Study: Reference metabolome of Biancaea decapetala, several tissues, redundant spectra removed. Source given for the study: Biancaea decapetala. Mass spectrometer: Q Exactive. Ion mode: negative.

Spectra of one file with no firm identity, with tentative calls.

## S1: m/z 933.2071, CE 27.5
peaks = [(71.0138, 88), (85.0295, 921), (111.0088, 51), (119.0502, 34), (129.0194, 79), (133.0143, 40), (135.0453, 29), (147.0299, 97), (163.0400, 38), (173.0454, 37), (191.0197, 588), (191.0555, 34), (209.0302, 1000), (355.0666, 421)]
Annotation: Low-mass fragments fit 147.0299 C5H7O5-, 129.0194 C5H5O4-, 111.0088 C5H3O3-, 85.0295 C4H5O2-, 71.0138 C3H3O2-.

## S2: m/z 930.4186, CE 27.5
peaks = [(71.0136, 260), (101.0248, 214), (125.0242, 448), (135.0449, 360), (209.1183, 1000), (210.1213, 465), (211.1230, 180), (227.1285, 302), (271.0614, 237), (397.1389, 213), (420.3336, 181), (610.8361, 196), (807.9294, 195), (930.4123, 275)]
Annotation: Low-mass fragments fit 125.0242 C6H5O3-, 101.0248 C4H5O3-, 71.0136 C3H3O2-.

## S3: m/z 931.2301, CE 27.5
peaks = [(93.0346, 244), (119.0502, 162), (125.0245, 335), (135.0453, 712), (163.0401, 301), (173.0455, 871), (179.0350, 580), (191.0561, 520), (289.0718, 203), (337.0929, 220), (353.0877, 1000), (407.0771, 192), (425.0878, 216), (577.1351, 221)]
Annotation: Ion formula probably C46H43O21-.
Peaks:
- m/z 93.0346 C6H5O-
- m/z 119.0502 C8H7O-
- m/z 125.0245 C6H5O3-
- m/z 135.0453 C8H7O2-
- m/z 163.0401 C9H7O3-
- m/z 173.0455 C7H9O5-
- m/z 179.0350 C9H7O4-
- m/z 191.0561 C7H11O6-
- m/z 289.0718 C15H13O6-
- m/z 337.0929 C16H17O8-
- m/z 353.0877 C16H17O9-
- m/z 407.0771 C22H15O8-
- m/z 425.0878 C22H17O9-
- m/z 577.1351 C30H25O12-

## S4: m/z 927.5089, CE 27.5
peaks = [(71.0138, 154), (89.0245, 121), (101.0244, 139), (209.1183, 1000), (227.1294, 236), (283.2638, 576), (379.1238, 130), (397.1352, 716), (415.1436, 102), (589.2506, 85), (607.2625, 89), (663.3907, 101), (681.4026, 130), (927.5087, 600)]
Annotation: Low-mass fragments fit 101.0244 C4H5O3-, 89.0245 C3H5O3-, 71.0138 C3H3O2-.

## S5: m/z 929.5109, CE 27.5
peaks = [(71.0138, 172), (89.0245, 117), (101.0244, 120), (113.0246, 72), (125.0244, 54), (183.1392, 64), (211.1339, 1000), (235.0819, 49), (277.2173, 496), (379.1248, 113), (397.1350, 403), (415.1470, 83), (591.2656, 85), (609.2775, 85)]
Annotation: Low-mass fragments fit 125.0244 C6H5O3-, 113.0246 C5H5O3-, 101.0244 C4H5O3-, 89.0245 C3H5O3-, 71.0138 C3H3O2-.

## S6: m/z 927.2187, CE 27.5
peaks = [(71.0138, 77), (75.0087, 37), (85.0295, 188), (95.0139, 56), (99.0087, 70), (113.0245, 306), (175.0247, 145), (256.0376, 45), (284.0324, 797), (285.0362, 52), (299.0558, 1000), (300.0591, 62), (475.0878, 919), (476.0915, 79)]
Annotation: Low-mass fragments fit 113.0245 C5H5O3-, 99.0087 C4H3O3-, 95.0139 C5H3O2-, 85.0295 C4H5O2-, 71.0138 C3H3O2-.

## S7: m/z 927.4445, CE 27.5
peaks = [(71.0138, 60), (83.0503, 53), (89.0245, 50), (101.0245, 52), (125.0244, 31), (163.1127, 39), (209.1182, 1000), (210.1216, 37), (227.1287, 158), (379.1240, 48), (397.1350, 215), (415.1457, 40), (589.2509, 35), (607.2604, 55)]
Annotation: Low-mass fragments fit 101.0245 C4H5O3-, 83.0503 C5H7O-, 71.0138 C3H3O2-.

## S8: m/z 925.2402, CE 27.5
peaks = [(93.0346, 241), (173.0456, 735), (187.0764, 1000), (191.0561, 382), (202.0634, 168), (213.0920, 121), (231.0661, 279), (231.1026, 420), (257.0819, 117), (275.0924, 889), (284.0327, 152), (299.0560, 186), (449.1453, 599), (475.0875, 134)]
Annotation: Low-mass fragments fit 93.0346 C6H5O-.

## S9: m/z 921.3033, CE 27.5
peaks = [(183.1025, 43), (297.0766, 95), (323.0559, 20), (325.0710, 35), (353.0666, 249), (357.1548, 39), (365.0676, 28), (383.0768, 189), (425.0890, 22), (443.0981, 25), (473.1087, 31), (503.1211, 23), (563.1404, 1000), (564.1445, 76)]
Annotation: C43H53O22-; most likely C43H54O22 as [M-H]-. No structure assigned.
Peaks:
- m/z 183.1025 C10H15O3-
- m/z 297.0766 C17H13O5-
- m/z 353.0666 C19H13O7-
- m/z 383.0768 C20H15O8-
- m/z 563.1404 C26H27O14-

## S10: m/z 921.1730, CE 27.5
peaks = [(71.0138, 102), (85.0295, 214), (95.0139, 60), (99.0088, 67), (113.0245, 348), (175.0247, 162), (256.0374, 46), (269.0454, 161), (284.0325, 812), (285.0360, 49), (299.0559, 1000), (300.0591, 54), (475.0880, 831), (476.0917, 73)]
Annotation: Low-mass fragments fit 113.0245 C5H5O3-, 99.0088 C4H3O3-, 95.0139 C5H3O2-, 85.0295 C4H5O2-, 71.0138 C3H3O2-.

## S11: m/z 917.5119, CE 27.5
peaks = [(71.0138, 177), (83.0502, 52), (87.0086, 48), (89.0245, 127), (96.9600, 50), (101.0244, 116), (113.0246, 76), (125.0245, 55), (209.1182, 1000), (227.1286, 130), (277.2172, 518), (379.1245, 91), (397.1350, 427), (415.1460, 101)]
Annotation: Low-mass fragments fit 125.0245 C6H5O3-, 113.0246 C5H5O3-, 101.0244 C4H5O3-, 89.0245 C3H5O3-, 83.0502 C5H7O-, 71.0138 C3H3O2-.

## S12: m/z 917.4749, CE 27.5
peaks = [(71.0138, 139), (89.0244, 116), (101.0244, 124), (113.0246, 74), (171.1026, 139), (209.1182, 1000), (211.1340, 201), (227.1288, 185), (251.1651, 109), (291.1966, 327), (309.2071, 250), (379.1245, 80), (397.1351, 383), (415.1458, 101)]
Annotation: Ion formula probably C45H73O19-.
Peaks:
- m/z 71.0138 C3H3O2-
- m/z 89.0244 C3H5O3-
- m/z 101.0244 C4H5O3-
- m/z 113.0246 C5H5O3-
- m/z 171.1026 C9H15O3-
- m/z 209.1182 C12H17O3-
- m/z 211.1340 C12H19O3-
- m/z 227.1288 C12H19O4-
- m/z 251.1651 C15H23O3-
- m/z 291.1966 C18H27O3-
- m/z 309.2071 C18H29O4-
- m/z 379.1245 C15H23O11-
- m/z 397.1351 C15H25O12-
- m/z 415.1458 C15H27O13-

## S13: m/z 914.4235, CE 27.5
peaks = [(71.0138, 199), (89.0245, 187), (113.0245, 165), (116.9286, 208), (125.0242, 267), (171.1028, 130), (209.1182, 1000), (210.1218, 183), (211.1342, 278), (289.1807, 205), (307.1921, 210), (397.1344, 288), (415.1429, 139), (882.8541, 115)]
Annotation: Low-mass fragments fit 171.1028 C9H15O3-, 125.0242 C6H5O3-, 113.0245 C5H5O3-, 89.0245 C3H5O3-, 71.0138 C3H3O2-.

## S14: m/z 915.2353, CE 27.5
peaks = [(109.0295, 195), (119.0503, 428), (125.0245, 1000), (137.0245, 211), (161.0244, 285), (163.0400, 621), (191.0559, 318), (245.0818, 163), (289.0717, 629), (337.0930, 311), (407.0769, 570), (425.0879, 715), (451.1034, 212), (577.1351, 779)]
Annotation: C46H43O20-; most likely C46H44O20 as [M-H]-. No structure assigned.
Peaks:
- m/z 109.0295 C6H5O2-
- m/z 119.0503 C8H7O-
- m/z 125.0245 C6H5O3-
- m/z 137.0245 C7H5O3-
- m/z 161.0244 C9H5O3-
- m/z 163.0400 C9H7O3-
- m/z 191.0559 C7H11O6-
- m/z 245.0818 C14H13O4-
- m/z 289.0717 C15H13O6-
- m/z 337.0930 C16H17O8-
- m/z 407.0769 C22H15O8-
- m/z 425.0879 C22H17O9-
- m/z 451.1034 C24H19O9-
- m/z 577.1351 C30H25O12-

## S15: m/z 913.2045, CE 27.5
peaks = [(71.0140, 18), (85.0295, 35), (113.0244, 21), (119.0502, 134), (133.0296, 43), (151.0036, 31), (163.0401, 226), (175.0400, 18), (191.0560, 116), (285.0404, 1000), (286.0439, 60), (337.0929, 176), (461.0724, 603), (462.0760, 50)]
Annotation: Ion formula probably C42H41O23-.
Peaks:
- m/z 119.0502 C8H7O-
- m/z 133.0296 C8H5O2-
- m/z 163.0401 C9H7O3-
- m/z 191.0560 C7H11O6-
- m/z 285.0404 C15H9O6-
- m/z 337.0929 C16H17O8-
- m/z 461.0724 C21H17O12-

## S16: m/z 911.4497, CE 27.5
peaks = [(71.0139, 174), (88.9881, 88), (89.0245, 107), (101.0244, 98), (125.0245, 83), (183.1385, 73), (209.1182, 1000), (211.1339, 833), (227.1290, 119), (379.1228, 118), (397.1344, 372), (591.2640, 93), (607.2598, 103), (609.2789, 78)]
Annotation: Low-mass fragments fit 125.0245 C6H5O3-, 101.0244 C4H5O3-, 89.0245 C3H5O3-, 71.0139 C3H3O2-.

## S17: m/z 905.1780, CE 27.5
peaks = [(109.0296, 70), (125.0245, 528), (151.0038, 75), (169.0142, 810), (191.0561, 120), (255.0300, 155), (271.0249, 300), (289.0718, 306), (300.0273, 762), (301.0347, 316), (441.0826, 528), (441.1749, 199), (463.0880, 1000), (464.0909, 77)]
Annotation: Ion formula probably C43H37O22-.
Peaks:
- m/z 109.0296 C6H5O2-
- m/z 125.0245 C6H5O3-
- m/z 169.0142 C7H5O5-
- m/z 191.0561 C7H11O6-
- m/z 289.0718 C15H13O6-
- m/z 300.0273 C15H8O7-•
- m/z 441.0826 C22H17O10-
- m/z 463.0880 C21H19O12-

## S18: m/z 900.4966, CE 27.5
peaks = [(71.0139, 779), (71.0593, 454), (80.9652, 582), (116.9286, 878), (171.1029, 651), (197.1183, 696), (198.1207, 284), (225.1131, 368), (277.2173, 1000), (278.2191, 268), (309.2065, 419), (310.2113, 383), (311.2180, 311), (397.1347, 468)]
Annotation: Low-mass fragments fit 171.1029 C9H15O3-, 71.0139 C3H3O2-.

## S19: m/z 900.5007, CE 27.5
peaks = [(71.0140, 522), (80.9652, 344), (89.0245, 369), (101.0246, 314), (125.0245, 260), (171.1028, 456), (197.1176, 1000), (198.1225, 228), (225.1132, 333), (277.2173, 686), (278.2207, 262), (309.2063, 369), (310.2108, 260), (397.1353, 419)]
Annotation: Low-mass fragments fit 171.1028 C9H15O3-, 125.0245 C6H5O3-, 101.0246 C4H5O3-, 89.0245 C3H5O3-, 71.0140 C3H3O2-.

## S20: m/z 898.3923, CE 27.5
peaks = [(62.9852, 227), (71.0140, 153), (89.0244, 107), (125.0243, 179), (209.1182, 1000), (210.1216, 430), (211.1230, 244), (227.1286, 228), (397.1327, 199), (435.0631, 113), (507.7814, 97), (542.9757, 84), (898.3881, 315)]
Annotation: Low-mass fragments fit 125.0243 C6H5O3-, 89.0244 C3H5O3-, 71.0140 C3H3O2-.

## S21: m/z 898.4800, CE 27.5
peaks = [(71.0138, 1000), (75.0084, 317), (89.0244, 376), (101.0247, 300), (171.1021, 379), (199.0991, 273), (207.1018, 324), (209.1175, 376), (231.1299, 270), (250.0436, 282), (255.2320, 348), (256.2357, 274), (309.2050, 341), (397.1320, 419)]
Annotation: Low-mass fragments fit 101.0247 C4H5O3-, 89.0244 C3H5O3-, 71.0138 C3H3O2-.

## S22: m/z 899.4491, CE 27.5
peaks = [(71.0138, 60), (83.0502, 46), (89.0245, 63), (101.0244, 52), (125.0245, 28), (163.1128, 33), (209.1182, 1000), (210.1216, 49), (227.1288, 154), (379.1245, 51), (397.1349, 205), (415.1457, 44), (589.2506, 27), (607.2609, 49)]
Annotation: Low-mass fragments fit 101.0244 C4H5O3-, 89.0245 C3H5O3-, 71.0138 C3H3O2-.

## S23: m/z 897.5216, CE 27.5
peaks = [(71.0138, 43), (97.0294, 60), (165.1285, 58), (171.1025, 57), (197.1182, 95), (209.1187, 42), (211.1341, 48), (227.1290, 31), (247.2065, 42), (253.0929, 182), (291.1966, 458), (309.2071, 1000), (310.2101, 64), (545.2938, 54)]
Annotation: Low-mass fragments fit 165.1285 C11H17O-, 97.0294 C5H5O2-.

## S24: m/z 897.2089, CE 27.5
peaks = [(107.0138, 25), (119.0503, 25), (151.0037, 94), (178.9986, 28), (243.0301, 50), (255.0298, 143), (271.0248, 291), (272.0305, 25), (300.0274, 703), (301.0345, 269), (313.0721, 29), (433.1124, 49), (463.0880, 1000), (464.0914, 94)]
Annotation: Ion formula probably C42H41O22-.
Peaks:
- m/z 243.0301 C13H7O5-
- m/z 300.0274 C15H8O7-•
- m/z 463.0880 C21H19O12-

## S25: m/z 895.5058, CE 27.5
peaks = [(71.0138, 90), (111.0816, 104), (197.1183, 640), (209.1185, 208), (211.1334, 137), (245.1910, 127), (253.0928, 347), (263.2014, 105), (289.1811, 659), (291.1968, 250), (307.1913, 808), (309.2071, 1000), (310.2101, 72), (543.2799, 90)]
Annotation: Low-mass fragments fit 111.0816 C7H11O-, 71.0138 C3H3O2-.

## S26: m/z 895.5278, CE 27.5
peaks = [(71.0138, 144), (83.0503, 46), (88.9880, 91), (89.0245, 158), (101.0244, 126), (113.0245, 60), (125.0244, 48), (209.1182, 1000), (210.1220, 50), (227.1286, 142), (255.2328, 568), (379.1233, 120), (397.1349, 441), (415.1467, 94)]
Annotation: Ion formula probably C44H79O18-.
Peaks:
- m/z 71.0138 C3H3O2-
- m/z 83.0503 C5H7O-
- m/z 88.9880 C2HO4-
- m/z 89.0245 C3H5O3-
- m/z 101.0244 C4H5O3-
- m/z 113.0245 C5H5O3-
- m/z 125.0244 C6H5O3-
- m/z 209.1182 C12H17O3-
- m/z 227.1286 C12H19O4-
- m/z 255.2328 C16H31O2-
- m/z 397.1349 C15H25O12-
- m/z 415.1467 C15H27O13-

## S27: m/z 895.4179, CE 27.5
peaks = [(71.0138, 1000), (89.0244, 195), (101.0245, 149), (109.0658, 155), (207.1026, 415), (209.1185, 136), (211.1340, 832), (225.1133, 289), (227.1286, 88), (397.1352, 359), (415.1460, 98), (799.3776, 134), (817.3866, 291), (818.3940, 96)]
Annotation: Low-mass fragments fit 109.0658 C7H9O-, 101.0245 C4H5O3-, 89.0244 C3H5O3-, 71.0138 C3H3O2-.

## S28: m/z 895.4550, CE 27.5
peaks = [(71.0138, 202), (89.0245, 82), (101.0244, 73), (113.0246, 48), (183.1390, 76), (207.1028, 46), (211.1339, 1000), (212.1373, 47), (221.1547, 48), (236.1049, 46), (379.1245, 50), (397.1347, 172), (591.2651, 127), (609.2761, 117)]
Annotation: Low-mass fragments fit 101.0244 C4H5O3-, 89.0245 C3H5O3-, 71.0138 C3H3O2-.

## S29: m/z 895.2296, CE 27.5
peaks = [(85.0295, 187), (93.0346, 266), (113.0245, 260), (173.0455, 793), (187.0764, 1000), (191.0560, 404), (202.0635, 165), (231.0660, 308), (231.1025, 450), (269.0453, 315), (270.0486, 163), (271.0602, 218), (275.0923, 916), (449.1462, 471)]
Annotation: Low-mass fragments fit 113.0245 C5H5O3-, 93.0346 C6H5O-, 85.0295 C4H5O2-.
